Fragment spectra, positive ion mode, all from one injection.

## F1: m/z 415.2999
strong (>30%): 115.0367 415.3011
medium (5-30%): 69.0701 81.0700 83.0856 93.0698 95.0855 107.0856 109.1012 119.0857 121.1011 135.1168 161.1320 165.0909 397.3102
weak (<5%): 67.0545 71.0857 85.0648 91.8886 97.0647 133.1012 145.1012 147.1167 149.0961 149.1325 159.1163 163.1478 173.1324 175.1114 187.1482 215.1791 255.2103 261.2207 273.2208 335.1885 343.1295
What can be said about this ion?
Small ions: 173.1324 C13H17+, 163.1478 C12H19+, 161.1320 C12H17+, 149.1325 C11H17+, 149.0961 C10H13O+, 147.1167 C11H15+, 145.1012 C11H13+, 135.1168 C10H15+, 133.1012 C10H13+, 121.1011 C9H13+, 119.0857 C9H11+, 109.1012 C8H13+, 107.0856 C8H11+, 97.0647 C6H9O+, 95.0855 C7H11+, 93.0698 C7H9+, 85.0648 C5H9O+, 83.0856 C6H11+, 81.0700 C6H9+, 71.0857 C5H11+, 69.0701 C5H9+, 67.0545 C5H7+. Eluted at 5.4 min.

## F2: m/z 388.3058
strong (>30%): 67.0545 [C5H7+] 69.0701 [C5H9+] 71.0857 [C5H11+] 81.0700 [C6H9+] 93.0699 [C7H9+] 95.0855 [C7H11+] 99.0804 [C6H11O+] 109.1013 [C8H13+] 135.1170 [C10H15+] 147.1170 [C11H15+] 261.2211 [C18H29O+] 279.2320 [C18H31O2+] 353.2683 [C21H37O4+]
medium (5-30%): 55.0547 [C4H7+] 79.0543 [C6H7+] 83.0856 [C6H11+] 97.1011 [C7H13+] 105.0699 [C8H9+] 107.0854 [C8H11+] 119.0857 [C9H11+] 121.1014 [C9H13+] 123.1169 [C9H15+] 125.0962 [C8H13O+] 133.1013 [C10H13+] 137.1326 [C10H17+] 145.1014 [C11H13+] 149.1325 [C11H17+] 151.0755 [C9H11O2+] 161.1326 [C12H17+] 163.1480 [C12H19+] 165.0910 [C10H13O2+] 165.1272 [C11H17O+] 173.1326 [C13H17+] 191.1067 [C12H15O2+] 229.1433 [C12H21O4+] 243.2108 [C18H27+]
Best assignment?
Likely formula C21H38O5 ([M+NH4]+, ion C21H42NO5+). Confidence 0.99. Eluted at 5.5 min.

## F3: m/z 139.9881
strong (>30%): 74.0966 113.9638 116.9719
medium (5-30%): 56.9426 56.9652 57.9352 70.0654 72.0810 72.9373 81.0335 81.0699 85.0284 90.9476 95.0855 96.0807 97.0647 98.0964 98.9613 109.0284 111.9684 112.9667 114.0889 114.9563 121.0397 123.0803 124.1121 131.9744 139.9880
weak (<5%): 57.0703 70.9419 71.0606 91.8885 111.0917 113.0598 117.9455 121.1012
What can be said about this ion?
Reads as inorganic or metal-containing ion. A better scan would help confirm this. Confidence 0.78. Eluted at 5.5 min.

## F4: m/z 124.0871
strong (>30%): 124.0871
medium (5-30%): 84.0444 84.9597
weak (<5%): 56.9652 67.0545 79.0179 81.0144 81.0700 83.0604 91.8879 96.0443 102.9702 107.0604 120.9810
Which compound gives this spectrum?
Ion formula probably C6H10N3+. The call may need more than this one scan. Eluted at 5.5 min.

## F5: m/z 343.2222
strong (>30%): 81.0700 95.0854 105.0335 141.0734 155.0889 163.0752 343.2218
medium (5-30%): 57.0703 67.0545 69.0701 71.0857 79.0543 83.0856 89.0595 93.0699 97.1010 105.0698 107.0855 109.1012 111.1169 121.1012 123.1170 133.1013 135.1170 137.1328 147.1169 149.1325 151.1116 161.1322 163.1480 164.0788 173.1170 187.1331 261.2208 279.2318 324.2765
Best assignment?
Small ions: 173.1170 C9H17O3+, 163.1480 C12H19+, 161.1322 C12H17+, 151.1116 C10H15O+, 149.1325 C11H17+, 147.1169 C11H15+, 137.1328 C10H17+, 135.1170 C10H15+, 133.1013 C10H13+, 123.1170 C9H15+, 121.1012 C9H13+, 111.1169 C8H15+, 109.1012 C8H13+, 107.0855 C8H11+, 105.0698 C8H9+, 97.1010 C7H13+, 95.0854 C7H11+, 93.0699 C7H9+, 89.0595 C4H9O2+, 83.0856 C6H11+, 81.0700 C6H9+, 79.0543 C6H7+, 71.0857 C5H11+, 69.0701 C5H9+, 67.0545 C5H7+, 57.0703 C4H9+. Eluted at 5.6 min.

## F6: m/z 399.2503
strong (>30%): 55.0547 [C4H7+] 57.0703 [C4H9+] 83.0856 [C6H11+] 101.0961 [C6H13O+] 199.0733 [C6H16O5P+] 299.1617 [C12H28O6P+] 309.2787
medium (5-30%): 59.0496 [C3H7O+] 67.0545 [C5H7+] 69.0702 [C5H9+] 71.0858 [C5H11+] 80.9480 81.0700 [C6H9+] 93.0699 [C7H9+] 95.0854 [C7H11+] 97.1012 [C7H13+] 98.9842 [H4O4P+] 107.0855 [C8H11+] 109.1012 [C8H13+] 121.1012 [C9H13+] 124.9999 [C2H6O4P+] 135.1170 [C10H15+] 137.0601 [C8H9O2+] 143.0105 [C2H8O5P+] 149.1324 [C11H17+] 163.1479 [C12H19+] 177.0912 [C11H13O2+] 195.1384 [C12H19O2+] 200.0768 249.1845 [C16H25O2+] 300.1650 310.2824 323.2735 341.2842 359.2945 399.2505 [C18H40O7P+ precursor]
Best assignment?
Likely Tri(butoxyethyl)phosphate, CCCCOCCOP(=O)(OCCOCCCC)OCCOCCCC or a close isomer (C18H39O7P, [M+H]+). Confidence 0.89. Eluted at 5.6 min.
Structure candidates for C18H39O7P [M+H]+, most likely first: Tri(butoxyethyl)phosphate, CCCCOCCOP(=O)(OCCOCCCC)OCCOCCCC 44%; tris[2-(2-methylpropoxy)ethyl] phosphate, CC(C)COCCOP(=O)(OCCOCC(C)C)OCCOCC(C)C 3%; tris(2-butan-2-yloxyethyl) phosphate, CCC(C)OCCOP(=O)(OCCOC(C)CC)OCCOC(C)CC 3%; something else 50%

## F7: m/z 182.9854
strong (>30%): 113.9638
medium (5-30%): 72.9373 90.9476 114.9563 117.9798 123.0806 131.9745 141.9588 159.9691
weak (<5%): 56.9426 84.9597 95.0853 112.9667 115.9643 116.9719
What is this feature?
Reads as inorganic or metal-containing ion. Confidence 0.80. Eluted at 5.6 min.

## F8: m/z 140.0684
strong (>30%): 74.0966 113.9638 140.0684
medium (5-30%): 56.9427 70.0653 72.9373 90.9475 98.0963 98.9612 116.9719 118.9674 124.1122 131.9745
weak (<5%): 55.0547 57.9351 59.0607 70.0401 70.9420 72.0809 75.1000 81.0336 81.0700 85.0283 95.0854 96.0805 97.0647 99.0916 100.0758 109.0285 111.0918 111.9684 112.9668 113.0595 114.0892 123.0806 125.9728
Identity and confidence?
Small ions: 96.0805 C6H10N+, 72.0809 C4H10N+, 70.0653 C4H8N+. Eluted at 5.6 min.

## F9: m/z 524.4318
strong (>30%): 165.0910 [C10H13O2+]
medium (5-30%): 57.0703 [C4H9+] 67.0545 [C5H7+] 69.0701 [C5H9+] 79.0544 [C6H7+] 81.0700 [C6H9+] 83.0856 [C6H11+] 93.0699 [C7H9+] 95.0855 [C7H11+] 105.0699 [C8H9+] 107.0855 [C8H11+] 109.1013 [C8H13+] 119.0856 [C9H11+] 121.1014 [C9H13+] 123.1170 [C9H15+] 131.0858 [C10H11+] 133.1013 [C10H13+] 135.0806 [C9H11O+] 135.1170 [C10H15+] 137.1328 [C10H17+] 145.1012 [C11H13+] 147.1169 [C11H15+] 149.0962 [C10H13O+] 149.1325 [C11H17+] 161.1326 [C12H17+] 163.0753 [C10H11O2+] 163.1480 [C12H19+] 166.0942 187.1486 [C14H19+] 205.1225 [C13H17O2+] 205.1590 [C14H21O+] 223.1689 [C14H23O2+] 249.1848 [C16H25O2+] 251.2009 [C16H27O2+] 425.3409 [C29H45O2+] 443.3517 [C29H47O3+]
Annotation?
Likely formula C31H54O5 ([M+NH4]+, ion C31H58NO5+). Confidence 0.74. Eluted at 5.7 min.

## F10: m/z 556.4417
strong (>30%): 57.0703 [C4H9+] 71.0858 [C5H11+] 85.1012 [C6H13+] 89.0597 [C4H9O2+] 103.0389 [C4H7O3+] 133.0861 [C6H13O3+]
medium (5-30%): 59.0496 [C3H7O+] 73.0650 [C4H9O+] 87.0440 [C4H7O2+] 97.1012 [C7H13+] 99.1169 [C7H15+] 103.0753 [C5H11O2+] 111.1169 [C8H15+] 134.0896 177.1122 [C8H17O4+]
weak (<5%): 55.0548 69.0702 81.0699 83.0857 90.0631 91.8897 95.0856 [C7H11+] 117.0911 121.1015 131.0705 131.0859 147.0653 147.1018 206.2402 221.1383 [C10H21O5+] 257.2470 364.1866 371.2271 [C16H35O9+] 405.4536 462.2076 539.4168
Which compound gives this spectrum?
Likely Octaethylene glycol monododecyl ether, CCCCCCCCCCCCOCCOCCOCCOCCOCCOCCOCCOCCO or a close isomer (C28H58O9, [M+NH4]+). Confidence 0.72. Eluted at 5.7 min.
Structure candidates for C28H58O9 [M+NH4]+, most likely first: Octaethylene glycol monododecyl ether, CCCCCCCCCCCCOCCOCCOCCOCCOCCOCCOCCOCCO 72%; something else 28%

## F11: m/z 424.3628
strong (>30%): 57.0703 [C4H9+] 71.0858 [C5H11+] 85.1012 [C6H13+] 89.0597 133.0860 151.0754 [C9H11O2+] 165.0910 [C10H13O2+] 189.1639 [C14H21+] 239.1486 [C10H23O6+]
medium (5-30%): 69.0701 [C5H9+] 81.0700 [C6H9+] 83.0858 [C6H11+] 90.9767 93.0700 [C7H9+] 95.0854 [C7H11+] 97.1013 [C7H13+] 105.0700 [C8H9+] 107.0857 [C8H11+] 109.1012 [C8H13+] 111.1169 [C8H15+] 119.0859 [C9H11+] 121.1014 [C9H13+] 123.1173 [C9H15+] 133.1015 [C10H13+] 135.1172 [C10H15+] 147.1171 [C11H15+] 149.0960 [C10H13O+] 161.1326 [C12H17+] 177.1121 191.1068 191.1800 [C14H23+] 205.1227 220.9351 221.1172 407.3354 [C22H47O6+] 408.3396
Annotation?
Tentatively Laureth-5, CCCCCCCCCCCCOCCOCCOCCOCCOCCO or a related isomer (C22H46O6, [M+NH4]+). Likely class: Organooxygen compounds. A better scan would help confirm this. Confidence 0.66. Eluted at 5.7 min.
Structure candidates for C22H46O6 [M+NH4]+, most likely first: Laureth-5, CCCCCCCCCCCCOCCOCCOCCOCCOCCO 66%; something else 34%

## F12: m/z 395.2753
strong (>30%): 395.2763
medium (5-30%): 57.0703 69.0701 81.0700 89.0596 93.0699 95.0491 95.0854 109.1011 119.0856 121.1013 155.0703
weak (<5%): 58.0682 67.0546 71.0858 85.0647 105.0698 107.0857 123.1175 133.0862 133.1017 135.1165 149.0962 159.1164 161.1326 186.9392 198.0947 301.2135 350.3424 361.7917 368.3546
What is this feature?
Formula candidates: C18H39N2O7+, score 0.12. Small ions: 161.1326 C12H17+, 159.1164 C12H15+, 155.0703 C8H11O3+, 149.0962 C10H13O+, 135.1165 C10H15+, 133.1017 C10H13+, 133.0862 C6H13O3+, 121.1013 C9H13+, 119.0856 C9H11+, 109.1011 C8H13+, 107.0857 C8H11+, 105.0698 C8H9+, 95.0854 C7H11+, 95.0491 C6H7O+, 93.0699 C7H9+, 89.0596 C4H9O2+, 85.0647 C5H9O+, 81.0700 C6H9+, 71.0858 C5H11+, 69.0701 C5H9+, 67.0546 C5H7+, 57.0703 C4H9+. Eluted at 5.7 min.

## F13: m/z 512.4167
strong (>30%): 57.0703 [C4H9+] 71.0858 [C5H11+] 85.1012 [C6H13+] 89.0597 [C4H9O2+] 133.0861 [C6H13O3+]
medium (5-30%): 69.0702 [C5H9+] 73.0650 [C4H9O+] 97.1012 [C7H13+] 111.1169 [C8H15+] 149.0962 [C10H13O+] 150.0996 177.1122 [C8H17O4+] 221.1382 [C10H21O5+] 327.2011 [C14H31O8+] 495.3881 [C26H55O8+]
weak (<5%): 58.0737 81.0699 83.0857 [C6H11+] 86.1046 87.0440 [C4H7O2+] 90.0630 91.8889 95.0856 [C7H11+] 99.1168 [C7H15+] 103.0389 [C4H7O3+] 109.1012 117.0912 [C6H13O2+] 121.1012 123.1169 134.0892 159.1168 301.2737 314.2774
What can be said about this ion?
Tentatively Dodecylheptaglycol, CCCCCCCCCCCCOCCOCCOCCOCCOCCOCCOCCO or a related isomer (C26H54O8, [M+NH4]+). Likely class: Organooxygen compounds. Confidence 0.53. Eluted at 5.7 min.
Structure candidates for C26H54O8 [M+NH4]+, most likely first: Dodecylheptaglycol, CCCCCCCCCCCCOCCOCCOCCOCCOCCOCCOCCO 53%; something else 47%

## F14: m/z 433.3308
strong (>30%): 161.1323 [C12H17+] 273.2210 [C19H29O+]
medium (5-30%): 85.0648 [C5H9O+] 113.0597 [C6H9O2+] 147.1169 [C11H15+] 255.2105 [C19H27+] 256.2138 274.2244 357.2786 [C24H37O2+] 415.3202 [C27H43O3+] 416.3240 433.3307 [C27H45O4+ precursor]
weak (<5%): 67.0545 81.0699 95.0490 95.0854 107.0854 109.1012 119.0856 121.1012 133.1012 135.1169 145.1013 149.1324 159.1167 [C12H15+] 162.1356 163.1116 173.1326
Identity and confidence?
Tentatively Barbourgenin, CC1C2C(CC3C4CCC5CC(O)CCC5(C)C4CCC32C)OC12CCC(CO)CO2 or a related isomer (C27H44O4, [M+H]+). Confidence 0.50. Eluted at 5.7 min.

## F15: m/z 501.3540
strong (>30%): 151.0755 [C9H11O2+] 501.3545 [C29H50NaO5+ precursor]
medium (5-30%): 55.0547 [C4H7+] 55.9257 67.0545 [C5H7+] 69.0701 [C5H9+] 71.0857 [C5H11+] 81.0699 [C6H9+] 83.0856 [C6H11+] 93.0699 [C7H9+] 95.0854 [C7H11+] 97.0647 [C6H9O+] 97.1012 [C7H13+] 105.0699 [C8H9+] 107.0855 [C8H11+] 109.1012 [C8H13+] 121.1012 [C9H13+] 133.1012 [C10H13+] 135.1169 [C10H15+] 147.1171 [C11H15+] 165.0910 [C10H13O2+] 189.1638 [C14H21+] 191.1065 [C12H15O2+] 251.1247 [C12H20NaO4+] 261.1456 [C14H22NaO3+] 279.1563 [C14H24NaO4+] 281.1722 [C14H26NaO4+] 291.2309 323.2554 [C18H36NaO3+] 485.3237 [C28H46NaO5+] 485.3571
weak (<5%): 55.9242 149.1323 [C11H17+] 151.1116 [C10H15O+] 161.1328 [C12H17+] 280.1615
What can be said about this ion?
Ion formula probably C29H50NaO5+. Another ion of the same compound would help confirm this. Confidence 0.58. Eluted at 5.7 min.

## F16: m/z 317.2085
strong (>30%): 317.2085 [C18H30NaO3+ precursor]
medium (5-30%): 89.0597
weak (<5%): 57.0703 [C4H9+] 67.0545 [C5H7+] 69.0701 [C5H9+] 71.0857 [C5H11+] 81.0699 [C6H9+] 83.0855 [C6H11+] 85.1012 [C6H13+] 91.0539 [C7H7+] 95.0854 [C7H11+] 97.0647 [C6H9O+] 98.9839 99.0440 [C5H7O2+] 101.0597 [C5H9O2+] 105.0699 [C8H9+] 107.0855 [C8H11+] 109.0650 [C7H9O+] 109.1012 [C8H13+] 111.0803 [C7H11O+] 111.1168 [C8H15+] 113.0596 [C6H9O2+] 115.0752 [C6H11O2+] 121.1011 [C9H13+] 123.0805 [C8H11O+] 133.0857 133.1013 [C10H13+] 135.1171 [C10H15+] 137.0963 [C9H13O+] 141.0911 [C8H13O2+] 147.1169 [C11H15+] 151.0966 155.1067 [C9H15O2+] 165.0909 [C10H13O2+] 169.0860 [C9H13O3+] 179.1066 [C11H15O2+]
What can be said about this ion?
Likely formula C18H30O3 ([M+Na]+, ion C18H30NaO3+). Confidence 0.77. Eluted at 5.7 min.
Structure candidates for C18H30O3 [M+Na]+, most likely first: 8-(5-hexylfuran-2-yl)octanoic acid, CCCCCCc1ccc(CCCCCCCC(=O)O)o1 22%; 10-(5-butylfuran-2-yl)decanoic acid, CCCCc1ccc(CCCCCCCCCC(=O)O)o1 5%; 5-pentyl-2-furannonanoic acid, CCCCCc1ccc(CCCCCCCCC(=O)O)o1 4%; something else 69%

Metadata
Source: Homo sapiens
MS platform: Q Exactive
Method: positive mode, Q Exactive
Material: stool
Clinical group: schizophrenia
Study: Schizophrenia and aging study
Keywords: Metabolomics, Stool, LC/MS
